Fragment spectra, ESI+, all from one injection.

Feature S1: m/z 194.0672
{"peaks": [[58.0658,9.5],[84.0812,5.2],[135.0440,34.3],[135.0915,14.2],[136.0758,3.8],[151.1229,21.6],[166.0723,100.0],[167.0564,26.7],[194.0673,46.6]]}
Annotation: Neutral losses: HCN to 167.0564, CO to 166.0723. Assigned ions: 167.0564 C6H7N4O2+, 166.0723 C6H8N5O+. C7H8N5O2+; most likely C7H7N5O2 as [M+H]+. No structure assigned. Likely class: Imidazopyrimidines. (p = 0.90). RT = 0.5 min.
Chance of each structure for C7H7N5O2 [M+H]+: Cn1c(NC=O)nc2nc[nH]c2c1=O (in silico) (0.11); N-(9-methyl-6-oxo-1H-purin-2-yl)formamide, Cn1cnc2c(=O)[nH]c(NC=O)nc21 (0.06); CN(C=O)c1nc2nc[nH]c2c(=O)[nH]1 (in silico) (0.05); not listed (0.78)

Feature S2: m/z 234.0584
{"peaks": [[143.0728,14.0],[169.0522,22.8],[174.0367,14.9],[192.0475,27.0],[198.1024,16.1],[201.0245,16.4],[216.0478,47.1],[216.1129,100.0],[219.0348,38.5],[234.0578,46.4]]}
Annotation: Neutral losses: H2O to 216.0478, C2H2O to 192.0475, C2H4O2 to 174.0367. RT = 2.2 min

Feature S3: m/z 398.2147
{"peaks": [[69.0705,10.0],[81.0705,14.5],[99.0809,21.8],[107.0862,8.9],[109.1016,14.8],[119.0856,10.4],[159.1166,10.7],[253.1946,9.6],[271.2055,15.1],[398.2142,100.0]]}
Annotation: C18H33NNaO7+; most likely C18H33NO7 as [M+Na]+. No structure assigned. Another ion of the same compound would help confirm this. (p = 0.89). RT = 3.7 min

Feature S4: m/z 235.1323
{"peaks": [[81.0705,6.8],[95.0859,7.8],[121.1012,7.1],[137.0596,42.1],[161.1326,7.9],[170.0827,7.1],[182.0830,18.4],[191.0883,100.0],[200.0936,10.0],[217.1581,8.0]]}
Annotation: Fragment formulas: 161.1326 C12H17+, 137.0596 C8H9O2+, 121.1012 C9H13+, 95.0859 C7H11+. C14H19O3+; most likely C14H18O3 as [M+H]+. No structure assigned. Much of the strong signal is not assigned to this ion. RT = 4.1 min

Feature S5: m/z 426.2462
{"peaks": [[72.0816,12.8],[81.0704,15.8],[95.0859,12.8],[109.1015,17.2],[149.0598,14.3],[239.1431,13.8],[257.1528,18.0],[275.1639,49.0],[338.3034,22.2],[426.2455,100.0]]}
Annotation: Fragments with one fitting formula: 109.1015 C8H13+, 95.0859 C7H11+, 81.0704 C6H9+. RT = 4.3 min

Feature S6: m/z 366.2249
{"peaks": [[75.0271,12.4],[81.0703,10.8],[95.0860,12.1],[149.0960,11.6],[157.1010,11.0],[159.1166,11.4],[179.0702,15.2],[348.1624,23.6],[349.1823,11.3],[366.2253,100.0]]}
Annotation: Fragments with one fitting formula: 159.1166 C12H15+, 157.1010 C12H13+, 149.0960 C10H13O+, 95.0860 C7H11+, 81.0703 C6H9+. RT = 4.7 min

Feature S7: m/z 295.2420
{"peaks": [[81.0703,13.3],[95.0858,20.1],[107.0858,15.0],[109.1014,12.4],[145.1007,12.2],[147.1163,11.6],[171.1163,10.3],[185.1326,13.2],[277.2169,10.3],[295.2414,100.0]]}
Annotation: Peaks explained: 107.0858 C8H11+, 95.0858 C7H11+. Ion formula probably C22H31+. (p = 0.54). RT = 4.7 min

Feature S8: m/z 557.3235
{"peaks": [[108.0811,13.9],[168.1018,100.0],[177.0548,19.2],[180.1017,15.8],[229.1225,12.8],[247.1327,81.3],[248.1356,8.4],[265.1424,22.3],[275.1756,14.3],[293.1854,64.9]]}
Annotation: Fragments with one fitting formula: 108.0811 C7H10N+. RT = 4.8 min

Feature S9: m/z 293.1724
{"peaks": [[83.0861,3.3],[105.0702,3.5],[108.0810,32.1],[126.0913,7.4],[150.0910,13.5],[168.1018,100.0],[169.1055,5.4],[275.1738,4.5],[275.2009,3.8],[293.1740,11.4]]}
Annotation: Fragments with one fitting formula: 126.0913 C7H12NO+, 108.0810 C7H10N+. RT = 4.9 min

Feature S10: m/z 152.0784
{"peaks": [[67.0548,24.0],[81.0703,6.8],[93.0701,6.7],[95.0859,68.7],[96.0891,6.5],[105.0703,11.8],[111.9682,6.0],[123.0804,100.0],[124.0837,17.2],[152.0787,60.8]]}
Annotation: The ion is C9H11O2+. What was isolated is the M+1 isotope of that ion. (p = 0.97). RT = 5.9 min

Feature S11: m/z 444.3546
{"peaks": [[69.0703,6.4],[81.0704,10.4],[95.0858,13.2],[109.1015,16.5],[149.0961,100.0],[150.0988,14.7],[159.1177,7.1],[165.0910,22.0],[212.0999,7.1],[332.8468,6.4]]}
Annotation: The ion is C29H47O3+. What was isolated is the M+1 isotope of that ion. (p = 0.94). RT = 6.3 min

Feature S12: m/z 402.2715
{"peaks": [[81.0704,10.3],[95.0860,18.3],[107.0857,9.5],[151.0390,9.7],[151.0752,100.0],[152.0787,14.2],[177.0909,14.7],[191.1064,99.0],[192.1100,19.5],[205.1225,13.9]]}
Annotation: [M+H]+ of C25H36O4; best candidate, uncertain: 11'-carboxy-gamma-tocotrienol, CC(=CCCC1(C)CCc2cc(O)c(C)c(C)c2O1)CCC=C(C)CCC(=O)O. Likely class: Prenol lipids. What was isolated is the M+1 isotope of that ion. (p = 0.51). RT = 6.3 min

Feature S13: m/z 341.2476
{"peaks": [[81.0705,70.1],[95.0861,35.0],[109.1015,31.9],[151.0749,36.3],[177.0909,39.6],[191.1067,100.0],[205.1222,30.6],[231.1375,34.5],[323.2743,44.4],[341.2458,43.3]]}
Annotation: Main product ions: 191.1067 C12H15O2+, 177.0909 C11H13O2+, 151.0749 C9H11O2+, 81.0705 C6H9+. Ion formula probably C23H33O2+. (p = 0.80). RT = 6.8 min.
Chance of each structure for C23H32O2 [M+H]+: COc1cc(C)c2c(c1)C=CC(C)(CCC=C(C)CCC=C(C)C)O2 (0.14); Plastoquinone 3, CC(C)=CCCC(C)=CCCC(C)=CCC1=CC(=O)C(C)=C(C)C1=O (0.06); not listed (0.80)

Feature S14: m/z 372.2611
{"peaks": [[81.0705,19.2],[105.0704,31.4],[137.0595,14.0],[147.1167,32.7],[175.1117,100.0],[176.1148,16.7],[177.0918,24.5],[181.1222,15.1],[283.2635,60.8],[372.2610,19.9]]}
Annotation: Fragments with one fitting formula: 147.1167 C11H15+, 105.0704 C8H9+, 81.0705 C6H9+. RT = 6.8 min

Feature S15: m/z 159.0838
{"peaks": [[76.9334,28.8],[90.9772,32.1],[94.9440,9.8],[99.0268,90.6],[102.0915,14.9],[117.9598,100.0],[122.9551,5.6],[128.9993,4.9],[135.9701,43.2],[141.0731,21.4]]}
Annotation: Neutral losses: H2O to 141.0731. RT = 7.7 min

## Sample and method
Species: Rattus norvegicus
Instrument: Q Exactive
Sample metadata: strain: Sprague Dawley; sleep: ad libitum; material: feces; method: C18 reverse phase, positive mode, Q Exactive; treatment: control diet; latitude and longitude as deposited: 42.06 N, 87.67 W; extract: methanol-water methanol-water (1:1); time: time point 3
Dataset: ONR Primary - Stool and Plasma
